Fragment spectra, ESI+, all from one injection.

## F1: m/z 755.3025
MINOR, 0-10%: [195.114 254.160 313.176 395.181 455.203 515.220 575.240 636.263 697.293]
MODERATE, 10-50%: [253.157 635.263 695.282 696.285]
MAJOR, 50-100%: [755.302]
Ion formula probably C34H52NaO17+. RT = 331 s

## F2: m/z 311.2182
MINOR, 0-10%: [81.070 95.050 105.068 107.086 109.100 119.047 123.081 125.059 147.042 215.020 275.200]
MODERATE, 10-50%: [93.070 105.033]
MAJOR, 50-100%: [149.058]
The ion is C18H31O4+. A better scan would help confirm this. RT = 331 s.
Peak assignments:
- m/z 275.200 C18H27O2+ loss of 2 H2O
- m/z 149.058 C9H9O2+ loss of C9H22O2
- m/z 125.059 C7H9O2+ loss of C11H22O2
- m/z 123.081 C8H11O+ loss of C10H20O3
- m/z 109.100 C8H13+
- m/z 107.086 C8H11+
- m/z 105.068 C8H9+
- m/z 105.033 C7H5O+
- m/z 95.050 C6H7O+
- m/z 93.070 C7H9+
- m/z 81.070 C6H9+

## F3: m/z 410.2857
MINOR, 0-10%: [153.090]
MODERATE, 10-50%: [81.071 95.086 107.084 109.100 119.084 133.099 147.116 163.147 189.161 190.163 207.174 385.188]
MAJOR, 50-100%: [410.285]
Small ions: 81.071 C6H9+. RT = 335 s

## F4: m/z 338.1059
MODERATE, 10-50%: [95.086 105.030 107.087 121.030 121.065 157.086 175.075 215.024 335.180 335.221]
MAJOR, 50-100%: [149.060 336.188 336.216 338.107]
Ion formula probably C18H18NaO5+. The selected precursor is its M+1 isotope peak. RT = 316 s

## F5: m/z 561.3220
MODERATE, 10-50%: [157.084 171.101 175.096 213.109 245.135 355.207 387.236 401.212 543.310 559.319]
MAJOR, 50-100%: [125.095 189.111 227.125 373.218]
Ion formula probably C28H49O11+. A better scan would help confirm this. RT = 333 s

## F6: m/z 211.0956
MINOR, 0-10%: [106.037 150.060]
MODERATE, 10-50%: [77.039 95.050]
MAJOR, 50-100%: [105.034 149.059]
[M+H]+ of C11H14O4, probably 2-(2-Hydroxyethoxy)ethyl benzoate, O=C(OCCOCCO)c1ccccc1. RT = 314 s.
Peak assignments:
- m/z 149.059 C9H9O2+ (piece *CCOC(=O)c1ccccc1)
- m/z 105.034 C7H5O+ benzoyl
- m/z 95.050 C6H7O+ loss of C5H8O3
- m/z 77.039 C6H5+ phenyl
Ranked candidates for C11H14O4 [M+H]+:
- 2-(2-Hydroxyethoxy)ethyl benzoate, O=C(OCCOCCO)c1ccccc1, p=0.75
- none of these, p=0.25

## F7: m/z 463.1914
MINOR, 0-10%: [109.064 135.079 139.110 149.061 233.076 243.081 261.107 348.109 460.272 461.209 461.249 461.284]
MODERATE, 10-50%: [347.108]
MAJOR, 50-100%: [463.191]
Ion formula probably C22H32NaO9+. A better scan would help confirm this. RT = 322 s

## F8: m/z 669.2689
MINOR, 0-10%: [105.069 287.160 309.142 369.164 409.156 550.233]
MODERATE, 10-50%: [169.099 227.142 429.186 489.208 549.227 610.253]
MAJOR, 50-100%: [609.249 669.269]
Ion formula probably C30H46NaO15+. A better scan would help confirm this. RT = 320 s.
Peak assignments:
- m/z 669.269 C30H46NaO15+ precursor
- m/z 609.249 C28H42NaO13+ loss of C2H4O2
- m/z 549.227 C26H38NaO11+ loss of C4H8O4
- m/z 489.208 C24H34NaO9+ loss of C6H12O6
- m/z 429.186 C22H30NaO7+
- m/z 409.156 C13H29O14+
- m/z 369.164 C20H26NaO5+
- m/z 287.160 C16H24NaO3+

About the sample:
Source: Homo sapiens
Mass spectrometer: maXis
Preparation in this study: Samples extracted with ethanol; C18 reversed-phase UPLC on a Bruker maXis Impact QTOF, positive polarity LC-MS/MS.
Material: feces
Method: C18 RP-UPLC maXis Impact positive mode
Clinical group: healthy late preterm infant
Tags: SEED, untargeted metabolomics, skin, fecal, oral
